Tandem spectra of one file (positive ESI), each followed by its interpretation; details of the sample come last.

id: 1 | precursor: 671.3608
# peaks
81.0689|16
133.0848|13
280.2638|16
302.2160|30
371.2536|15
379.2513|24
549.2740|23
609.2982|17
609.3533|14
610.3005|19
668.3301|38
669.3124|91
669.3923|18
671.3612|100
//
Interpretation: Unknown. Eluted at 339 s.

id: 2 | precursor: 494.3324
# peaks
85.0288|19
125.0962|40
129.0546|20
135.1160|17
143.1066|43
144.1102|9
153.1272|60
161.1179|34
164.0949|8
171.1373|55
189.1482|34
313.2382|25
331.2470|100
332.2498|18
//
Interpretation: [M+NH4]+ of C24H44O9; a weak lead is CCCCCCCCCC(CC(=O)O)OC(=O)CC(CCC)OC1OC(C)C(O)C(O)C1O or something close to it. Class: Fatty Acyls. (p = 0.52). Eluted at 341 s.
Annotated peaks: 85.0288 C4H5O2+ | 125.0962 C8H13O+ | 129.0546 C6H9O3+ | 135.1160 C10H15+ | 143.1066 C8H15O2+ | 153.1272 C10H17O+ | 161.1179 C8H17O3+ | 171.1373 C10H19O2+ | 189.1482 C10H21O3+ | 313.2382 C18H33O4+ | 331.2470 C18H35O5+

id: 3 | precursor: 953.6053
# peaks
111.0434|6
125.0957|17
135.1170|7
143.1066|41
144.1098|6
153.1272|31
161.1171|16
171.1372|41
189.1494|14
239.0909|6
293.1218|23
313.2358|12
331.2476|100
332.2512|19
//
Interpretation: Tentative composition C48H89O18+. (p = 0.77). Eluted at 342 s.
Annotated peaks: 111.0434 C6H7O2+ | 125.0957 C8H13O+ | 135.1170 C10H15+ | 143.1066 C8H15O2+ | 153.1272 C10H17O+ | 161.1171 C8H17O3+ | 171.1372 C10H19O2+ | 239.0909 C12H15O5+ | 293.1218 C12H21O8+ | 313.2358 C18H33O4+ | 331.2476 C18H35O5+

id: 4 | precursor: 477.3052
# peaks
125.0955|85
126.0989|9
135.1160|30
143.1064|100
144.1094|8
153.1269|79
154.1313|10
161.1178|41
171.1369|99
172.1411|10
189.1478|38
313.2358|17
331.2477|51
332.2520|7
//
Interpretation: Ion C24H45O9+, likely [M+H]+ of C24H44O9; structure open. (p = 0.98). Eluted at 344 s.
Annotated peaks: 125.0955 C8H13O+ | 135.1160 C10H15+ | 143.1064 C8H15O2+ | 153.1269 C10H17O+ | 161.1178 C8H17O3+ | 171.1369 C10H19O2+ | 189.1478 C10H21O3+ | 313.2358 C18H33O4+ | 331.2477 C18H35O5+
Chance of each structure for C24H44O9 [M+H]+: CCCCCCCC(CC(=O)O)OC(=O)CC(CCCCC)OC1OC(C)C(O)C(O)C1O 0.18 | CCCCCCCC(CC(=O)OC(CCCCC)CC(=O)O)OC1OC(C)C(O)C(O)C1O (in silico) 0.07 | none of these 0.75

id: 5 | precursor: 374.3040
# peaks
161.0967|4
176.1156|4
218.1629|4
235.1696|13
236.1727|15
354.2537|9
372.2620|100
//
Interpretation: Ion formula C24H40NO2+; adduct and structure open. A better scan would help confirm this. Some main peaks are unassigned, so the spectrum may be mixed. Eluted at 345 s.

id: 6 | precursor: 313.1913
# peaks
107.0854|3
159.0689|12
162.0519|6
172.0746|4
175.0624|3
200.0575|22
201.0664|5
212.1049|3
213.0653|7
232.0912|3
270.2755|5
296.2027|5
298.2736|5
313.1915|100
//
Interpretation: By mass alone: 107.0854 C8H11+. Eluted at 347 s.

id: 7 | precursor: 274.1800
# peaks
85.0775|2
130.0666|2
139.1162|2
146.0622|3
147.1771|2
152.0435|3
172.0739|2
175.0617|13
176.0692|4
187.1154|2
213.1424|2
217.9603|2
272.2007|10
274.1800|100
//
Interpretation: Ion C17H24NO2+, likely [M+H]+ of C17H23NO2; structure open. Eluted at 350 s.

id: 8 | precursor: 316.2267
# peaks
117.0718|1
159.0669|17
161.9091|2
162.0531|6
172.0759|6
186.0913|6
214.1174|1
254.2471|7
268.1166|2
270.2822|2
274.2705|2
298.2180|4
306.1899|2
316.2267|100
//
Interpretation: Ion C20H30NO2+, likely [M+H]+ of C20H29NO2; structure open. Class: Quinolines and derivatives. (p = 0.83). Eluted at 361 s.
Annotated peaks: 159.0669 C10H9NO+• | 172.0759 C11H10NO+ | 186.0913 C12H12NO+ | 316.2267 precursor

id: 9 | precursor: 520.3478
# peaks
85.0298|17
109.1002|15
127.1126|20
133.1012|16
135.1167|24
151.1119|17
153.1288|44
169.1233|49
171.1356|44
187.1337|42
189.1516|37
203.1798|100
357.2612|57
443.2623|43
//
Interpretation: Tentative composition C26H50NO9+. Eluted at 362 s.

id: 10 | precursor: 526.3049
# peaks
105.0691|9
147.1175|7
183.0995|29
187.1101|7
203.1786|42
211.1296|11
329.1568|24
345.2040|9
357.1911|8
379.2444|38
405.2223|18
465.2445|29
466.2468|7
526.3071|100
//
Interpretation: By mass alone: 105.0691 C8H9+. Eluted at 364 s.

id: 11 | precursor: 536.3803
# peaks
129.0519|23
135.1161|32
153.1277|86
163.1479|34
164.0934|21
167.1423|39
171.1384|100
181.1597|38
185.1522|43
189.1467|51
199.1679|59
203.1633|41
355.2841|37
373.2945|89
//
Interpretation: By mass alone: 171.1384 C10H19O2+, 163.1479 C12H19+, 153.1277 C10H17O+, 135.1161 C10H15+. Eluted at 395 s.

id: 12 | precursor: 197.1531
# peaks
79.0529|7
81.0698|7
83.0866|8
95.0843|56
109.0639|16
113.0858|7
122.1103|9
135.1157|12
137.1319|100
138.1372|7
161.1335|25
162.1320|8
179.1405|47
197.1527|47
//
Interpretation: Ion C12H21O2+, likely [M+H]+ of C12H20O2; structure open. A better scan would help confirm this. (p = 0.85). Eluted at 399 s.
Annotated peaks: 81.0698 C6H9+ | 109.0639 C7H9O+ (loss of C5H12O) | 135.1157 C10H15+ (loss of C2H6O2) | 137.1319 C10H17+ (loss of C2H4O2) | 197.1527 precursor

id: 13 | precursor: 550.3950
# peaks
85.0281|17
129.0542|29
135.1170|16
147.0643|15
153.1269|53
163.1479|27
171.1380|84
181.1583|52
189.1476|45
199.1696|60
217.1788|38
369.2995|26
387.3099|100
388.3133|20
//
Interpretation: [M+NH4]+ of C28H52O9; a weak lead is CCCCCCCCCCCC(CC(=O)OC(CCCCC)CC(=O)O)OC1OC(C)C(O)C(O)C1O or something close to it. Class: Fatty Acyls. (p = 0.52). Eluted at 414 s.
Annotated peaks: 85.0281 C4H5O2+ | 129.0542 C6H9O3+ | 135.1170 C10H15+ | 147.0643 C6H11O4+ | 153.1269 C10H17O+ | 163.1479 C12H19+ | 171.1380 C10H19O2+ | 181.1583 C12H21O+ | 189.1476 C10H21O3+ | 199.1696 C12H23O2+ | 217.1788 C12H25O3+ | 369.2995 C22H41O4+ | 387.3099 C22H43O5+

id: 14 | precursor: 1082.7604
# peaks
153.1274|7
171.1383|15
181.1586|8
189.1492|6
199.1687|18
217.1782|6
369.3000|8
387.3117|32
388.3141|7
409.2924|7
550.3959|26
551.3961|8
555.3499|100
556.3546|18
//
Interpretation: Tentative composition C56H108NO18+. This ion alone may not settle the call. Some main peaks are unassigned, so the spectrum may be mixed. Eluted at 416 s.

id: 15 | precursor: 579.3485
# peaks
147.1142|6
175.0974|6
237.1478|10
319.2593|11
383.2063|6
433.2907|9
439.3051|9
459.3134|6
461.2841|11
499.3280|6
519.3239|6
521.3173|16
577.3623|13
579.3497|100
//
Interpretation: Losses from the precursor: C6H10O4 to 433.2907. Eluted at 421 s.

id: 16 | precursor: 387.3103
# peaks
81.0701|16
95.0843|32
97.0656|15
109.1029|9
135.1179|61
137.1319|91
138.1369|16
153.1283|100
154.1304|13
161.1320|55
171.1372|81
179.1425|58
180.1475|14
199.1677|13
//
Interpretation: Tentative composition C22H43O5+. (p = 0.58). Eluted at 422 s.
Annotated peaks: 81.0701 C6H9+ | 97.0656 C6H9O+ | 137.1319 C10H17+ | 161.1320 C12H17+ | 171.1372 C10H19O2+ | 179.1425 C12H19O+

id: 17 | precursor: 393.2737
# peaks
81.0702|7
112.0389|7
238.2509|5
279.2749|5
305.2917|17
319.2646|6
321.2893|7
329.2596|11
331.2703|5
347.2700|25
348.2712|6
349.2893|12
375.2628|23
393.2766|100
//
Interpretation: Losses from the precursor: H2O to 375.2628. By mass alone: 112.0389 C5H6NO2+, 81.0702 C6H9+. Eluted at 422 s.

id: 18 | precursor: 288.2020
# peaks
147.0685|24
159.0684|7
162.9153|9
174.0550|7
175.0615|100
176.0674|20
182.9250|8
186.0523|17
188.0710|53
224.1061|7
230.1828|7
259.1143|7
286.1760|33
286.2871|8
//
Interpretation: Probably not a sample metabolite as such: magnesium adduct ion, MgC14H29N2ONa+. (p = 0.58). Eluted at 453 s.

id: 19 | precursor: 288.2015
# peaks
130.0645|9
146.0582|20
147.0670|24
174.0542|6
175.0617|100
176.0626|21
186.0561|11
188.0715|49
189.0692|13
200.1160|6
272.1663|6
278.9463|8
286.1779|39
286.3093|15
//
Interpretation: Probably not a sample metabolite as such: magnesium adduct ion, MgC14H29N2ONa+. (p = 0.58). Eluted at 498 s.

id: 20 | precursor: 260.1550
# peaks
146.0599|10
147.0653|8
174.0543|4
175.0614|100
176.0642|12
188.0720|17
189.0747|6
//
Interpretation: Probably not a sample metabolite as such: calcium adduct ion, CaC14H24N2+. (p = 0.55). Eluted at 539 s.

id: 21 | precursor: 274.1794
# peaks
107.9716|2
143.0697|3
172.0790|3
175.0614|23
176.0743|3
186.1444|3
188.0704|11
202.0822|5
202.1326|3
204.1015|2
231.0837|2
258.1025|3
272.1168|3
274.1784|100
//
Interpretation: Ion C17H24NO2+, likely [M+H]+ of C17H23NO2; structure open. Eluted at 557 s.

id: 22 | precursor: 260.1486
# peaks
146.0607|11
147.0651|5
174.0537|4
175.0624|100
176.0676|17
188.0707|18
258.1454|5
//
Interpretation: Tentative composition C12H22NO5+. Eluted at 558 s.

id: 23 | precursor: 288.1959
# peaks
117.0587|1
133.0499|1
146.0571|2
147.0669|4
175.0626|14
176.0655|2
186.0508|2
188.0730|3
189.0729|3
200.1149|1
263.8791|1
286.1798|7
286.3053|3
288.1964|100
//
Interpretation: Ion formula C18H26NO2+; adduct and structure open. A better scan would help confirm this. Eluted at 568 s.

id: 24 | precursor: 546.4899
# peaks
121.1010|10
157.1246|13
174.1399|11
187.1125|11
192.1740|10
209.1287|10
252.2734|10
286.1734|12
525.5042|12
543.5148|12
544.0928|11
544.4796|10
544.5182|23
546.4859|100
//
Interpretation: By mass alone: 121.1010 C9H13+. Eluted at 570 s.

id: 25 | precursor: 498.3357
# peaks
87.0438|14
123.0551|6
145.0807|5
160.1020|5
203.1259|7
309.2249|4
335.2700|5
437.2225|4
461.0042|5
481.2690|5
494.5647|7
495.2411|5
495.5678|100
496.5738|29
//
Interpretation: By mass alone: 123.0551 C6H7N2O+, 87.0438 C4H7O2+. Eluted at 610 s.

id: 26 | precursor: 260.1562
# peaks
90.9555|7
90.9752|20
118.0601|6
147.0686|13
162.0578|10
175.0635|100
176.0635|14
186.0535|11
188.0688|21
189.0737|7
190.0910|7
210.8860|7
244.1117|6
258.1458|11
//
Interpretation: Probably not a sample metabolite as such: calcium adduct ion, CaC14H24N2+. (p = 0.55). Eluted at 627 s.

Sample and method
Source: Homo sapiens
Instrument: maXis
Study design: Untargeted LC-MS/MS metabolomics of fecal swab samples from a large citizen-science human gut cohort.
Clinical group: unhealthy (not otherwise specified)
Extract: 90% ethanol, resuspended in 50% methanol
Material: feces
Data set: AmericanGut3K dataset
